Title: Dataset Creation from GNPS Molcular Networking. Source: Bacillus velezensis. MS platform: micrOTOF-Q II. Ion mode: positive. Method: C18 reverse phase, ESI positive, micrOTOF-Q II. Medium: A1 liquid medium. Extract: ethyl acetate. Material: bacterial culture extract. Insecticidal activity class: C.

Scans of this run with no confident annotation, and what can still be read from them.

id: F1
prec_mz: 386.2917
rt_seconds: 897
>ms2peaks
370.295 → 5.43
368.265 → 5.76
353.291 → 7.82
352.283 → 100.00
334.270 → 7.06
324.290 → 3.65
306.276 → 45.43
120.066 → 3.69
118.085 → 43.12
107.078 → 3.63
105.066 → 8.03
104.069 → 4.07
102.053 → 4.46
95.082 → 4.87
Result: Ion formula probably C21H40NO5+. Another ion of the same compound would help confirm this.

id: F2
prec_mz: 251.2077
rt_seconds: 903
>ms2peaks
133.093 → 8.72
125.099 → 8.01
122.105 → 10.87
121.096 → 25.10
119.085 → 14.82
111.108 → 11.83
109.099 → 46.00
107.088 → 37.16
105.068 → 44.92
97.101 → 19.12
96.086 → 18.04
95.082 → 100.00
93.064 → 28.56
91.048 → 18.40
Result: By mass alone: 97.101 C7H13+.

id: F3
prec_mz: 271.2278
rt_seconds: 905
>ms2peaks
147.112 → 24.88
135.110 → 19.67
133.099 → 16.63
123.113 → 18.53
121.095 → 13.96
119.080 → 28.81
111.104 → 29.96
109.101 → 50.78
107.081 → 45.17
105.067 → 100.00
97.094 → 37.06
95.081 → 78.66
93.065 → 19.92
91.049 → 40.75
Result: By mass alone: 109.101 C8H13+.

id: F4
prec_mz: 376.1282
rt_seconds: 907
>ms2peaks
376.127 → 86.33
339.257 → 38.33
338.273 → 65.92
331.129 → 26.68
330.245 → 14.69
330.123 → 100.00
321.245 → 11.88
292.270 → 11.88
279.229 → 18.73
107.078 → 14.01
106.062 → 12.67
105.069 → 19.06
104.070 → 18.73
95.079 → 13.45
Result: Losses from the precursor: CH2O2 to 330.123. By mass alone: 104.070 C4H10NO2+.

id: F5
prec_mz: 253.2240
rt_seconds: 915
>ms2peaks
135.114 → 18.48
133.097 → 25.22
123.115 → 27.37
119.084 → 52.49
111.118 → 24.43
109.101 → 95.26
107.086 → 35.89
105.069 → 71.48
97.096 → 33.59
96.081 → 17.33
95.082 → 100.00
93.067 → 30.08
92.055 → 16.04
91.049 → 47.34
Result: No confident match or formula.

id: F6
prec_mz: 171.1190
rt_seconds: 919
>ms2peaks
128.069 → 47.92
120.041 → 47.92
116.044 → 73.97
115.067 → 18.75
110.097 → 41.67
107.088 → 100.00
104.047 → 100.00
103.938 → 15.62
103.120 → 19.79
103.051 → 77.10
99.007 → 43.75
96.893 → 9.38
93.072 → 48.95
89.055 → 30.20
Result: Losses from the precursor: C6H6 to 93.072.

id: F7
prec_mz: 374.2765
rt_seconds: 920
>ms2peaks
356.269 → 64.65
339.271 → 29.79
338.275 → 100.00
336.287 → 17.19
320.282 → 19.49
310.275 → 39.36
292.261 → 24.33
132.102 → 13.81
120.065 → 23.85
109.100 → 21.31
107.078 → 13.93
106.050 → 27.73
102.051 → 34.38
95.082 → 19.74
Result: By mass alone: 120.065 C4H10NO3+. Tentative formulas, best first: C22H36N3O2+ (score 0.46, explains 54%).

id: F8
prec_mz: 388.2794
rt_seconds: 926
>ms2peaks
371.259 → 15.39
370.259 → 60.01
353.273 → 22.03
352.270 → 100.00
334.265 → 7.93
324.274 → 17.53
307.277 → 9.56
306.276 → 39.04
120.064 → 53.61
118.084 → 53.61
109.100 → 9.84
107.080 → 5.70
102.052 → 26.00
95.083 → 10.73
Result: By mass alone: 120.064 C4H10NO3+, 118.084 C5H12NO2+.

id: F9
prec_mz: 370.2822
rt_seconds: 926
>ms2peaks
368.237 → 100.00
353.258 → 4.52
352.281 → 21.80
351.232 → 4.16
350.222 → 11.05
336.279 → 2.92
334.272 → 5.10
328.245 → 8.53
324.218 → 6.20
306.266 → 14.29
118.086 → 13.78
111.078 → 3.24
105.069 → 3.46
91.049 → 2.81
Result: Losses from the precursor: CH2O2 + H2O to 306.266. By mass alone: 118.086 C5H12NO2+.

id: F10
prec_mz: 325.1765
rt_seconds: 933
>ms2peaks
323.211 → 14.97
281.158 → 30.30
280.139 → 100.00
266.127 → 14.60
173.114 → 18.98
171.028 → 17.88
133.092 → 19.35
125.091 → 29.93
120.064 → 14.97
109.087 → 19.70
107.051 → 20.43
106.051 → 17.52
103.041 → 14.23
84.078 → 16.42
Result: Ion formula C16H30KO4+; adduct and structure open. Another ion of the same compound would help confirm this. Some main peaks are unassigned, so the spectrum may be mixed.

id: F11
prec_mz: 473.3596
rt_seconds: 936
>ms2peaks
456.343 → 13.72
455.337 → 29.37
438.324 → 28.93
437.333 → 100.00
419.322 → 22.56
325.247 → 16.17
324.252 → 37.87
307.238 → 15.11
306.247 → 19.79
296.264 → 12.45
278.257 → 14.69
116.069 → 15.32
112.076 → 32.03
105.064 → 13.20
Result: Losses from the precursor: H2O + NH3 to 438.324, 2 H2O to 437.333, 3 H2O to 419.322. By mass alone: 116.069 C5H10NO2+. Tentative formulas, best first: C25H49N2O6+ (score 0.12, explains 77%).

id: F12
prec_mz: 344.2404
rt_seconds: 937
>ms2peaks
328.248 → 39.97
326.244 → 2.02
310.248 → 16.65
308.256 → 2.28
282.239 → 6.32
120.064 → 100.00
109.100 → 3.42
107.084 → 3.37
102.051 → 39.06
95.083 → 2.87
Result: Likely formula C18H33NO5 ([M+H]+, ion C18H34NO5+). Class: Carboxylic acids and derivatives. (p = 0.74).
Annotated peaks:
120.064: C4H10NO3+
282.239: C17H32NO2+ (CH2O3 lost)

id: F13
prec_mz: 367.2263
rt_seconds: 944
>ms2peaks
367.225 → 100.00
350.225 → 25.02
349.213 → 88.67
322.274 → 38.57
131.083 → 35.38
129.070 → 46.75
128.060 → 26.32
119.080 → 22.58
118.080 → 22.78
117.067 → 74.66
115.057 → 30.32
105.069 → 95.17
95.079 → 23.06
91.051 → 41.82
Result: Ion formula C24H31O3+; adduct and structure open.

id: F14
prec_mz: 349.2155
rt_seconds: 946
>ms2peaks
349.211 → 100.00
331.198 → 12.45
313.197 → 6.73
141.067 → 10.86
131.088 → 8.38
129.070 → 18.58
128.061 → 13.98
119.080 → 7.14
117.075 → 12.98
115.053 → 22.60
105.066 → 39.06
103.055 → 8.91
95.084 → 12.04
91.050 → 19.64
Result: Ion formula probably C24H29O2+. May be an in-source fragment.

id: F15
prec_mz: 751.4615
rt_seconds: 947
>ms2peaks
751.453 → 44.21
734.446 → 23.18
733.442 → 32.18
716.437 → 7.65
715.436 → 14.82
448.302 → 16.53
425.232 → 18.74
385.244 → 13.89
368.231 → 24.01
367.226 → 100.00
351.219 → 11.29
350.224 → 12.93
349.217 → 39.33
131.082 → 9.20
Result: Losses from the precursor: H2O to 733.442, 2 H2O to 715.436.

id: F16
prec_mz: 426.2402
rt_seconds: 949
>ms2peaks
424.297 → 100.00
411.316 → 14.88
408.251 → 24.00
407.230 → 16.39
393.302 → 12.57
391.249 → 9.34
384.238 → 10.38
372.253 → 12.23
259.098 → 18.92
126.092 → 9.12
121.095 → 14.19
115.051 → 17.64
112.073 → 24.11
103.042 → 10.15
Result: By mass alone: 126.092 C7H12NO+, 121.095 C4H13N2O2+.

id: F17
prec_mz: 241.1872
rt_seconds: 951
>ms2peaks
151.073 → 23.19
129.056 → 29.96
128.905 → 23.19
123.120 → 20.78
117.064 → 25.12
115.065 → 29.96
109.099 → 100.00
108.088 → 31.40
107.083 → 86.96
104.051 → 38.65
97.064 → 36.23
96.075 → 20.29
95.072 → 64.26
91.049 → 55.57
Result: By mass alone: 117.064 C4H9N2O2+.

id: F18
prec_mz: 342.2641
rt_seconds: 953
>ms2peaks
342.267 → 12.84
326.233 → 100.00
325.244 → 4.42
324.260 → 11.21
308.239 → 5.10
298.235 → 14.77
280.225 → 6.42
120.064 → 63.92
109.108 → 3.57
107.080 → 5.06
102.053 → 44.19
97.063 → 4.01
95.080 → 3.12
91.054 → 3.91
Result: Ion formula probably C19H36NO4+. Class: Carboxylic acids and derivatives. (p = 0.60).
Annotated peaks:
97.063: C6H9O+
102.053: C4H8NO2+
120.064: C4H10NO3+
280.225: C17H30NO2+ (C2H6O2 lost)
298.235: C17H32NO3+ (C2H4O lost)
326.233: C18H32NO4+ (CH4 lost)

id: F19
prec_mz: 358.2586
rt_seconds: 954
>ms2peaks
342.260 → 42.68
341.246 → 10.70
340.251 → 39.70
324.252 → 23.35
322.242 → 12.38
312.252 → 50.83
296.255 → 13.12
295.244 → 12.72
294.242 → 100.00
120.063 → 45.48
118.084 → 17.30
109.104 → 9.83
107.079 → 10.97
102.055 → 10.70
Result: Ion formula probably C19H36NO5+. (p = 0.87).
Annotated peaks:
102.055: C4H8NO2+
118.084: C5H12NO2+
294.242: C18H32NO2+ (CH2O2 + H2O lost)
296.255: C18H34NO2+ (CH2O3 lost)
312.252: C18H34NO3+ (CH2O2 lost)
340.251: C19H34NO4+ (H2O lost)

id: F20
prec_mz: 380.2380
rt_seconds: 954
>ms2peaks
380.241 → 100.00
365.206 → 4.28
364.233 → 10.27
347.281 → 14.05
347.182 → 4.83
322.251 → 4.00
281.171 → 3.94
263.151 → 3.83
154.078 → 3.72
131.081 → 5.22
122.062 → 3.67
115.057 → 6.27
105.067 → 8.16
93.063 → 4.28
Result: Ion formula probably C19H35NNaO5+. Another ion of the same compound would help confirm this.

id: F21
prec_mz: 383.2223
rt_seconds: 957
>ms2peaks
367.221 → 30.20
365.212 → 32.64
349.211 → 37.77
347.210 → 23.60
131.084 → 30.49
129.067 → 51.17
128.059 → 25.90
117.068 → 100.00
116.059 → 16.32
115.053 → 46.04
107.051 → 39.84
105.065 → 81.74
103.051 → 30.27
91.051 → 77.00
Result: Likely formula C24H30O4 ([M+H]+, ion C24H31O4+). Some main peaks are unassigned, so the spectrum may be mixed.

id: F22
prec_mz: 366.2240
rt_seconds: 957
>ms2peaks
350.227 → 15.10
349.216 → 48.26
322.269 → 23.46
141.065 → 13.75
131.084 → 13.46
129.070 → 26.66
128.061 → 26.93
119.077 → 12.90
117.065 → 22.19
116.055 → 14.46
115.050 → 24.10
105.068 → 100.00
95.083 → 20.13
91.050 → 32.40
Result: Likely formula C18H33NO5 ([M+Na]+, ion C18H33NNaO5+). Another ion of the same compound would help confirm this. (p = 0.82).
Annotated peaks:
129.070: C10H9+

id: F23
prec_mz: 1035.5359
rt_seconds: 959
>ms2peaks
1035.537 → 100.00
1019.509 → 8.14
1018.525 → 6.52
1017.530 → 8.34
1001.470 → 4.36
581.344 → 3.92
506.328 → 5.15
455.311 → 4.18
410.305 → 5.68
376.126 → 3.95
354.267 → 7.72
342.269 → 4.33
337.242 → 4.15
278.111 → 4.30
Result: Tentatively Bacillomycin LC2, CC(C)CCCCCCCCCC1CC(O)=NC(CC(N)=O)C(O)=NC(Cc2ccc(O)cc2)C(O)=NC(CC(N)=O)C(O)=NC(CO)C(O)=NC(CCC(=O)O)C(O)=NC(CO)C(O)=NC(C(C)O)C(O)=N1 or a related isomer (C47H74N10O16, [M+H]+). (p = 0.61).
Annotated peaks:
342.269: C14H32N9O+
1017.530: C47H73N10O15+ (H2O lost)
1019.509: C46H71N10O16+ (CH4 lost)
1035.537: precursor
Candidates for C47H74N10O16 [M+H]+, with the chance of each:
Bacillomycin LC2, CC(C)CCCCCCCCCC1CC(O)=NC(CC(N)=O)C(O)=NC(Cc2ccc(O)cc2)C(O)=NC(CC(N)=O)C(O)=NC(CO)C(O)=NC(CCC(=O)O)C(O)=NC(CO)C(O)=NC(C(C)O)C(O)=N1, p=0.43
Bacillomycin Lc 1, CCC(C)CCCCCCCCC1CC(=O)NC(CC(N)=O)C(=O)NC(Cc2ccc(O)cc2)C(=O)NC(CC(N)=O)C(=O)NC(CO)C(=O)NC(CCC(=O)O)C(=O)NC(CO)C(=O)NC(C(C)O)C(=O)N1, p=0.05
Bacillopeptin B1, CCCCCCCCCCCCC1CC(=O)NC(CC(N)=O)C(=O)NC(Cc2ccc(O)cc2)C(=O)NC(CC(N)=O)C(=O)NC(CO)C(=O)NC(CCC(=O)O)C(=O)NC(CO)C(=O)NC(C(C)O)C(=O)N1, p=0.03
none of these, p=0.49

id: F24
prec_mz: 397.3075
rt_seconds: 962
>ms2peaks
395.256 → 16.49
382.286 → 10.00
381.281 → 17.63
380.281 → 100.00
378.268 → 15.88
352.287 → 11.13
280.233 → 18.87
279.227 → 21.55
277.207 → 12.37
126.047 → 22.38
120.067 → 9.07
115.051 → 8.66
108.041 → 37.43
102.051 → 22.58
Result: Losses from the precursor: NH3 to 380.281, CH3NO to 352.287. Tentative formulas, best first: C22H41N2O4+ (score 0.74, explains 60%). If C22H41N2O4+: fragment formulas: 380.281 C22H38NO4+, 352.287 C21H38NO3+, 115.051 C4H7N2O2+.

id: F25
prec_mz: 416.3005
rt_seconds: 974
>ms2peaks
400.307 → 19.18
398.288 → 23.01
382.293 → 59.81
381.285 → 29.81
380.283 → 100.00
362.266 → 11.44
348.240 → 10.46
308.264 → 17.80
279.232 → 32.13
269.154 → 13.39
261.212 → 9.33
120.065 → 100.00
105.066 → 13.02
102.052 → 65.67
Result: Ion formula probably C22H42NO6+.

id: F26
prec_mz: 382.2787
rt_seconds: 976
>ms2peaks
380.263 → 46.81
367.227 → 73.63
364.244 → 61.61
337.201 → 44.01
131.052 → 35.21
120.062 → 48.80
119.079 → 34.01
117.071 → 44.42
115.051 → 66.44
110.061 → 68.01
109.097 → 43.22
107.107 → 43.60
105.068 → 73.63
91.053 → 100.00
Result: By mass alone: 119.079 C4H11N2O2+, 110.061 C6H8NO+.

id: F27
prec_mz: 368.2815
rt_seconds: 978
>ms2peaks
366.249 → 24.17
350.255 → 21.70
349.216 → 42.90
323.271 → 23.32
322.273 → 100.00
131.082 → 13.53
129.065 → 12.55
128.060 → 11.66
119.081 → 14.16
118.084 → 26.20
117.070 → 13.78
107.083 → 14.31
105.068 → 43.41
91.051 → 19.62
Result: Ion formula probably C21H38NO4+. (p = 0.69).
Annotated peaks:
105.068: C8H9+
117.070: C9H9+
118.084: C5H12NO2+
322.273: C20H36NO2+ (CH2O2 lost)

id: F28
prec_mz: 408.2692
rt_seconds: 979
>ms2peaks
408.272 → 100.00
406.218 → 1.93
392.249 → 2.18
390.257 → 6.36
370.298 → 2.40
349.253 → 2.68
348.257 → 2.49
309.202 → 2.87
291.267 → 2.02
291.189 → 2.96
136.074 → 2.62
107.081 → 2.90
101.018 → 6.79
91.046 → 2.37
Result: Losses from the precursor: H2O to 390.257. Tentative formulas, best first: C22H38N3O2S+ (score 0.14, explains 69%).

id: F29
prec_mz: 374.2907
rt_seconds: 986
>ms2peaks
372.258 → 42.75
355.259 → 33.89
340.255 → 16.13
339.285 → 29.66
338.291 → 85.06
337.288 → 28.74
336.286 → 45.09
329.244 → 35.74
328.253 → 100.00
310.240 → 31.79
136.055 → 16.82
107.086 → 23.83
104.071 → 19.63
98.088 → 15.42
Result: By mass alone: 107.086 C8H11+, 104.071 C4H10NO2+.
